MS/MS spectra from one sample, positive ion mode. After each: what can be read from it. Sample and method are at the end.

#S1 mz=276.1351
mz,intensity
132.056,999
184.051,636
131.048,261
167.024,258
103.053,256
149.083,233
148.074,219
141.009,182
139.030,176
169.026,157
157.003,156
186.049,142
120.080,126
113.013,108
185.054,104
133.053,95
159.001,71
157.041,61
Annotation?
Probably not a sample metabolite as such: calcium adduct ion, CaC10H24N2O4+. Elutes at 48 s.

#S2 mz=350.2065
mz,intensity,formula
120.080,999,C8H10N+
188.068,196,C11H10NO2+ loss of C7H18N2O2
191.116,175,C11H15N2O+ loss of C7H13NO3
86.095,117,C5H12N+
121.085,72,
146.061,62,
103.053,55,C8H7+
110.069,49,
145.014,49,
132.082,49,
189.074,44,
192.113,39,
84.080,38,
275.135,38,
122.089,36,
279.170,35,
233.069,33,
119.087,33,
Which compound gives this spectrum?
Tentatively Ala-Phe-Leu, CC(C)CC(NC(=O)C(Cc1ccccc1)NC(=O)C(C)N)C(=O)O or a related isomer (C18H27N3O4, [M+H]+). Elutes at 195 s.

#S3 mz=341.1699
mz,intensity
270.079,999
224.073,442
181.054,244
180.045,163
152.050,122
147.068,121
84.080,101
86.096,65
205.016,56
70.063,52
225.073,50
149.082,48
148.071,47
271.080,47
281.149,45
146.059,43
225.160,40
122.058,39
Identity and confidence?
Ion formula C16H25N2O6+; adduct and structure open. This scan alone may not settle the call. Some main peaks are unassigned, so the spectrum may be mixed. Elutes at 148 s.

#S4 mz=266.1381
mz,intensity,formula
166.086,999,C9H12NO2+ loss of C5H8O2
266.138,422,C14H20NO4+ precursor
148.075,123,C9H10NO+ loss of C5H10O3
167.089,93,
120.082,76,
110.071,66,
176.107,52,
84.080,47,C5H10N+ loss of C9H10O4
149.077,44,
146.070,43,
93.070,40,
96.044,40,
83.048,39,
201.118,35,
129.101,33,
What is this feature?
Ion formula probably C14H20NO4+. This scan alone may not settle the call. Elutes at 41 s.

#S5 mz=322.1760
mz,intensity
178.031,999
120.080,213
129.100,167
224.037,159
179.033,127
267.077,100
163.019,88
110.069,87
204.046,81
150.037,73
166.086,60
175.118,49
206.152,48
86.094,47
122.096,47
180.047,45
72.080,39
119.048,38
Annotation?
Ion formula C16H24N3O4+; adduct and structure open. This scan alone may not settle the call. Some main peaks are unassigned, so the spectrum may be mixed. Elutes at 164 s.

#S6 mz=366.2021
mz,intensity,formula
136.075,999,C8H10NO+
173.127,784,C8H17N2O2+ loss of C10H11NO3
207.112,272,C11H15N2O2+ loss of C7H13NO3
120.081,164,
84.081,114,C5H10N+
174.130,103,
137.078,96,
129.102,91,C6H13N2O+
265.151,82,
128.108,80,
119.048,76,C8H7O+
241.125,73,
110.070,69,C5H8N3+
130.083,62,
72.079,57,C4H10N+
212.112,56,
295.159,56,
170.060,55,
Identity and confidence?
Ion C18H28N3O5+, likely [M+H]+ of C18H27N3O5; structure open. Elutes at 159 s.
Ranked candidates for C18H27N3O5 [M+H]+: Ala-Tyr-Leu, CC(C)CC(NC(=O)C(Cc1ccc(O)cc1)NC(=O)C(C)N)C(=O)O: 0.05 | Ala-Tyr-Ile, CCC(C)C(NC(=O)C(Cc1ccc(O)cc1)NC(=O)C(C)N)C(=O)O: 0.04 | Tyr-Ala-Leu, CC(C)CC(NC(=O)C(C)NC(=O)C(N)Cc1ccc(O)cc1)C(=O)O: 0.04 | not listed: 0.87

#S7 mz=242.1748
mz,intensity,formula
166.122,999,C10H16NO+ loss of C3H8O2
138.126,384,C9H16N+ loss of C4H8O3
86.094,203,
95.083,172,
224.163,149,C13H22NO2+ loss of H2O
109.097,116,
154.122,82,
91.055,59,
167.126,59,
69.071,51,
90.055,49,C3H8NO2+ loss of C10H16O
121.087,48,
What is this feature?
Ion C13H24NO3+, likely [M+H]+ of C13H23NO3; structure open. This scan alone may not settle the call. Elutes at 128 s.

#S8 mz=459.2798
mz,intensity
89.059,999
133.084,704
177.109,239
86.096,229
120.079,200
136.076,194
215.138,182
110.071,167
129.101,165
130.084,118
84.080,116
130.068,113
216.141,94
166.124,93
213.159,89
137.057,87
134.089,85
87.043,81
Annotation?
Fragments with one fitting formula: 129.101 C6H13N2O+, 89.059 C4H9O2+, 87.043 C4H7O2+, 86.096 C5H12N+, 84.080 C5H10N+. Often a marker: 89.059 (polyethylene glycol unit), 86.096 (leucine or isoleucine immonium); isomers are possible. Elutes at 187 s.

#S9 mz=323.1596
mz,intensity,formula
164.069,999,C9H10NO2+ loss of C7H13NO3
136.075,419,C8H10NO+ loss of C8H13NO4
124.075,193,C7H10NO+ loss of C9H13NO4
182.080,114,C9H12NO3+ loss of C7H11NO2
165.073,81,
96.079,35,
137.078,34,
138.089,21,
122.059,21,
Which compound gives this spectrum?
Ion formula probably C16H23N2O5+. Elutes at 188 s.

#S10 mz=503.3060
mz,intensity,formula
133.085,999,C6H13O3+
89.059,951,C4H9O2+
177.111,259,C8H17O4+
447.211,91,
134.088,67,
87.043,57,C4H7O2+
120.080,51,
159.092,49,
86.096,46,
90.062,46,
136.073,42,
129.101,42,
131.066,40,
229.153,28,
173.125,27,
221.134,27,
318.132,27,
110.067,26,
What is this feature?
Likely undecaethylene glycol, OCCOCCOCCOCCOCCOCCOCCOCCOCCOCCOCCO (C22H46O12, [M+H]+). Class: Organooxygen compounds. This scan alone may not settle the call. Elutes at 192 s.
Ranked candidates for C22H46O12 [M+H]+: undecaethylene glycol, OCCOCCOCCOCCOCCOCCOCCOCCOCCOCCOCCO: 0.79 | not listed: 0.21

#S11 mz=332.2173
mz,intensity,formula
173.127,999,C8H17N2O2+ loss of C7H13NO3
86.096,336,C5H12N+
123.043,189,C7H7O2+
149.058,120,C9H9O2+ loss of C6H21N3O3
128.106,99,C7H14NO+
84.080,86,C5H10N+
187.076,59,
201.119,54,
129.100,51,
161.059,51,C10H9O2+ loss of C5H21N3O3
132.101,49,C6H14NO2+
166.085,47,C9H12NO2+ loss of C6H18N2O3
179.066,40,
279.104,39,
120.078,36,
173.094,36,
166.059,34,
175.071,34,
Best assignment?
Tentatively Ser-Ile-Ile, CCC(C)C(NC(=O)C(NC(=O)C(N)CO)C(C)CC)C(=O)O or a related isomer (C15H29N3O5, [M+H]+). Class: Carboxylic acids and derivatives. Elutes at 174 s.
Ranked candidates for C15H29N3O5 [M+H]+: Ser-Ile-Ile, CCC(C)C(NC(=O)C(NC(=O)C(N)CO)C(C)CC)C(=O)O: 0.08 | Ser-Leu-Leu, CC(C)CC(NC(=O)C(CC(C)C)NC(=O)C(N)CO)C(=O)O: 0.04 | Ser-Ile-Leu, CCC(C)C(NC(=O)C(N)CO)C(=O)NC(CC(C)C)C(=O)O: 0.03 | not listed: 0.85

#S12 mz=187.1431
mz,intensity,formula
86.095,999,C5H12N+ loss of C4H7NO2
128.105,618,C7H14NO+ loss of C2H5NO
118.065,570,
143.072,421,
145.132,250,C7H17N2O+ loss of C2H2O
146.058,249,
69.068,190,C5H9+ loss of C4H10N2O2
115.052,156,
142.063,144,
144.078,120,
117.057,120,
91.052,114,
87.099,69,
116.057,66,
170.059,62,
119.068,43,
128.049,37,
140.048,37,
Identity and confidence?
[M+H]+ of C9H18N2O2; best candidate, uncertain: N-(5-acetamidopentyl)acetamide, CC(=O)NCCCCCNC(C)=O. Class: Carboxylic acids and derivatives. Elutes at 46 s.
Ranked candidates for C9H18N2O2 [M+H]+: N-(5-acetamidopentyl)acetamide, CC(=O)NCCCCCNC(C)=O: 0.65 | not listed: 0.35

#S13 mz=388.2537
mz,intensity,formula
133.084,999,C6H13O3+
89.059,612,C4H9O2+
120.080,352,
177.113,324,C11H15NO+•
129.101,218,
84.080,204,
136.075,160,
132.079,126,
110.069,103,
156.075,100,
182.079,96,
86.095,93,
173.129,92,
245.134,90,
158.081,88,
236.086,84,
159.089,80,
116.069,77,
Identity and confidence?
Ion formula probably C16H38NO9+. Elutes at 167 s.

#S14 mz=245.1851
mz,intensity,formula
166.121,999,C10H16NO+ loss of C2H9NO2
138.127,480,C9H16N+ loss of C3H9NO3
86.095,313,C5H12N+ loss of C7H13NO3
95.084,204,C7H11+ loss of C5H14N2O3
167.125,118,
109.100,75,C8H13+ loss of C4H12N2O3
137.097,61,
87.101,58,
132.102,37,
226.143,36,
91.050,35,
119.085,31,
What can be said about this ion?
Ion C12H25N2O3+, likely [M+H]+ of C12H24N2O3; structure open. Class: Carboxylic acids and derivatives. Elutes at 119 s.

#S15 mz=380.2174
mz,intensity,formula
187.143,999,C9H19N2O2+ loss of C10H11NO3
120.080,420,C8H10N+
86.095,362,C5H12N+
143.118,130,
142.123,107,
221.127,107,C12H17N2O2+ loss of C7H13NO3
188.145,104,
101.069,98,C4H9N2O+
166.086,93,
129.103,86,
136.075,68,C8H10NO+
130.086,63,C6H12NO2+
279.167,61,C15H23N2O3+ loss of C4H7NO2
169.135,58,
158.097,53,
110.067,47,
91.055,44,
132.079,41,C9H10N+
What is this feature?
Tentatively Thr-Ile-Phe, CCC(C)C(NC(=O)C(N)C(C)O)C(=O)NC(Cc1ccccc1)C(=O)O or a related isomer (C19H29N3O5, [M+H]+). Class: Polypeptides. This scan alone may not settle the call. Elutes at 193 s.
Ranked candidates for C19H29N3O5 [M+H]+: Thr-Ile-Phe, CCC(C)C(NC(=O)C(N)C(C)O)C(=O)NC(Cc1ccccc1)C(=O)O: 0.39 | Thr-Leu-Phe, CC(C)CC(NC(=O)C(N)C(C)O)C(=O)NC(Cc1ccccc1)C(=O)O: 0.06 | not listed: 0.55

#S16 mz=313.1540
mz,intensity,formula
120.080,999,C8H10N+ loss of C10H11NO3
166.122,571,C10H16NO+ loss of C8H5NO2
262.143,267,
154.122,213,C9H16NO+ loss of C9H5NO2
103.054,125,C8H7+
121.083,103,
280.155,81,
263.149,64,
116.069,44,C5H10NO2+ loss of C13H11NO
166.087,41,
120.056,37,
138.125,34,
97.027,34,
136.076,32,
137.096,32,
79.053,30,
130.062,30,
109.029,29,
Best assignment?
Tentatively Phe-Phe, NC(Cc1ccccc1)C(=O)NC(Cc1ccccc1)C(=O)O or a related isomer (C18H20N2O3, [M+H]+). Elutes at 188 s.
Ranked candidates for C18H20N2O3 [M+H]+: Phe-Phe, NC(Cc1ccccc1)C(=O)NC(Cc1ccccc1)C(=O)O: 0.68 | not listed: 0.32

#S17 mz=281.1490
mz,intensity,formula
136.074,999,C8H10NO+ loss of C6H11NO3
91.053,194,C7H7+ loss of C7H14N2O4
119.047,160,
116.071,140,
123.076,93,
120.080,80,C8H10N+ loss of C6H11NO4
137.077,75,
129.100,50,
174.092,50,
72.079,49,
84.079,47,
110.070,42,
151.124,40,
164.069,33,
165.054,33,
108.079,30,
118.062,30,
192.099,30,
Annotation?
Tentatively Tyrosyl-Valine, CC(C)C(NC(=O)C(N)Cc1ccc(O)cc1)C(=O)O or a related isomer (C14H20N2O4, [M+H]+). Class: Carboxylic acids and derivatives. This scan alone may not settle the call. Elutes at 35 s.
Ranked candidates for C14H20N2O4 [M+H]+: Tyrosyl-Valine, CC(C)C(NC(=O)C(N)Cc1ccc(O)cc1)C(=O)O: 0.50 | Val-Tyr, CC(C)C(N)C(=O)NC(Cc1ccc(O)cc1)C(=O)O: 0.04 | not listed: 0.46

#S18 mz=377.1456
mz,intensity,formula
243.087,999,C14H13NO3+•
377.144,302,C17H21N4O6+ precursor
233.164,232,C14H21N2O+ loss of C3N2O5
172.087,209,C12H12O+•
120.080,161,C8H10N+
244.089,129,
86.096,123,C5H12N+
84.079,120,C5H10N+
136.073,115,C6H8N4+•
216.080,96,
198.062,94,
110.070,91,C5H8N3+
375.192,80,
116.070,79,C5H10NO2+
129.102,77,C6H13N2O+
187.106,72,C8H15N2O3+ loss of C9H6N2O3
359.131,71,C17H19N4O5+ loss of H2O
200.086,70,C4H14N3O6+ loss of C13H7N
Annotation?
[M+H]+ of C17H20N4O6; best candidate, uncertain: Riboflavin, Cc1cc2nc3c(=O)[nH]c(=O)nc-3n(CC(O)C(O)C(O)CO)c2cc1C. Class: Pteridines and derivatives. Elutes at 167 s.
Ranked candidates for C17H20N4O6 [M+H]+: Riboflavin, Cc1cc2nc3c(=O)[nH]c(=O)nc-3n(CC(O)C(O)C(O)CO)c2cc1C: 0.69 | Cc1cccc2c1nc1c(=O)n(C)c(=O)nc-1n2CC(O)C(O)C(O)CO: 0.08 | Cc1cc2nc3[nH]c(=O)n(CC(O)C(O)C(O)CO)c(=O)c3nc2cc1C: 0.06 | Cc1cc2nc(-c3nnco3)c(=O)n(CC(O)C(O)C(O)CO)c2cc1C: 0.06 | not listed: 0.11

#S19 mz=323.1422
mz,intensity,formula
178.032,999,C9H8NOS+ loss of C7H15NO2
267.079,195,C12H15N2O3S+ loss of C4H8
204.047,132,C11H10NOS+ loss of C5H13NO2
120.080,111,C8H10N+
224.038,103,
179.037,80,
129.099,55,
206.063,51,
110.069,46,
150.036,46,C8H8NS+ loss of C8H15NO3
180.037,36,
205.015,36,
177.036,32,
84.081,31,
321.205,30,
162.081,28,
174.101,26,
136.074,26,
What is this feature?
Ion C16H23N2O3S+, likely [M+H]+ of C16H22N2O3S; structure open. Elutes at 166 s.

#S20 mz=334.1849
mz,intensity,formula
166.122,999,C10H16NO+ loss of C5H12O6
316.173,849,C15H26NO6+ loss of H2O
262.145,383,
196.133,341,
298.165,213,
250.141,211,C14H20NO3+ loss of CH8O4
154.121,186,C9H16NO+ loss of C6H12O6
280.153,126,C15H22NO4+ loss of 3 H2O
334.187,122,C15H28NO7+ precursor
232.130,117,
172.129,114,
197.138,109,
95.084,87,C7H11+
138.126,86,C9H16N+ loss of C6H12O7
236.126,84,C13H18NO3+ loss of C2H10O4
296.157,84,
184.134,83,
119.085,79,C9H11+
Identity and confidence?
Ion C15H28NO7+, likely [M+H]+ of C15H27NO7; structure open. Elutes at 87 s.

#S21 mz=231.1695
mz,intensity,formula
72.080,999,C4H10N+ loss of C7H13NO3
86.096,548,C5H12N+ loss of C6H11NO3
70.065,161,C4H8N+ loss of C7H15NO3
132.100,73,C6H14NO2+ loss of C5H9NO
116.069,66,C5H10NO2+ loss of C6H13NO
73.084,61,
84.078,61,
130.066,42,
91.053,37,
147.042,35,
159.092,34,
132.079,31,
87.098,29,
131.071,26,
185.166,25,
110.070,23,
115.056,23,
What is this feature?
Tentatively H-Ile-Val-OH, CCC(C)C(N)C(=O)NC(C(=O)O)C(C)C or a related isomer (C11H22N2O3, [M+H]+). Class: Carboxylic acids and derivatives. This scan alone may not settle the call. Elutes at 46 s.
Ranked candidates for C11H22N2O3 [M+H]+: H-Ile-Val-OH, CCC(C)C(N)C(=O)NC(C(=O)O)C(C)C: 0.10 | Leucylvaline, CC(C)CC(N)C(=O)NC(C(=O)O)C(C)C: 0.08 | not listed: 0.82

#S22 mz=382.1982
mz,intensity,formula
136.074,999,C8H10NO+
223.107,608,
178.085,192,C10H12NO2+
86.096,156,C5H12N+
120.080,152,C8H10N+
311.106,148,
182.063,130,
160.074,121,C10H10NO+
110.071,118,C5H8N3+
178.033,110,C5H8NO6+
129.101,109,C6H13N2O+
180.048,93,C5H10NO6+
281.061,89,
147.114,87,
137.075,79,
224.110,72,
224.068,65,
156.073,60,
Which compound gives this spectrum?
Ion C18H28N3O6+, likely [M+H]+ of C18H27N3O6; structure open. Elutes at 158 s.
Ranked candidates for C18H27N3O6 [M+H]+: Ser-Tyr-Leu, CC(C)CC(NC(=O)C(Cc1ccc(O)cc1)NC(=O)C(N)CO)C(=O)O: 0.08 | Ser-Tyr-Ile, CCC(C)C(NC(=O)C(Cc1ccc(O)cc1)NC(=O)C(N)CO)C(=O)O: 0.07 | Tyr-Ser-Leu, CC(C)CC(NC(=O)C(CO)NC(=O)C(N)Cc1ccc(O)cc1)C(=O)O: 0.03 | not listed: 0.82

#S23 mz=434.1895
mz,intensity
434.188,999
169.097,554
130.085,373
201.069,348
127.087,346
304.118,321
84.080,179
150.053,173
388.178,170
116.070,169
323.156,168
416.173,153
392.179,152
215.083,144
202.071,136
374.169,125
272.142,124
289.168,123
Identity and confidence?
Fragments with one fitting formula: 116.070 C5H10NO2+, 84.080 C5H10N+. Often a marker: 84.080 (lysine or pipecolate immonium); isomers are possible. Elutes at 26 s.

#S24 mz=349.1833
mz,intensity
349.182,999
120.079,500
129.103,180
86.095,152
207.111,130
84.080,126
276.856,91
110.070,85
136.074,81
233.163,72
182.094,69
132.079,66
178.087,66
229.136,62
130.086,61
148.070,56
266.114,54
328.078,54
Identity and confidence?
Fragments with one fitting formula: 136.074 C8H10NO+, 132.079 C9H10N+, 120.079 C8H10N+, 110.070 C5H8N3+, 86.095 C5H12N+, 84.080 C5H10N+. Often a marker: 136.074 (tyrosine immonium), 120.079 (phenylalanine immonium), 110.070 (histidine immonium); isomers are possible. Elutes at 156 s.

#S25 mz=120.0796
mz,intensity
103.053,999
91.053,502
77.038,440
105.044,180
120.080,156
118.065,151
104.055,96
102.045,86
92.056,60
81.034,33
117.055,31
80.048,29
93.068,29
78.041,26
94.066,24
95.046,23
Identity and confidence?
Losses from the precursor: NH3 to 103.053. Fragments with one fitting formula: 118.065 C8H8N+, 103.053 C8H7+, 91.053 C7H7+, 77.038 C6H5+. Often a marker: 91.053 (benzyl or tropylium); isomers are possible. Elutes at 28 s.

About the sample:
Sample origin: Homo sapiens
MS platform: maXis
Study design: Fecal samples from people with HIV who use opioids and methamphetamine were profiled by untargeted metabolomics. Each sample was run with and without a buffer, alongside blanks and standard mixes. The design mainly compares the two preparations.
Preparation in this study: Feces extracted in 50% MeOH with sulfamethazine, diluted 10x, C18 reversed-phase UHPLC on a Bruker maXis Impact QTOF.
Treatment: no buffer
Clinical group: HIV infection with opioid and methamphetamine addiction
Extract: 50% methanol
Material: feces
Method: C18 RP-UHPLC, Bruker maXis Impact
Project: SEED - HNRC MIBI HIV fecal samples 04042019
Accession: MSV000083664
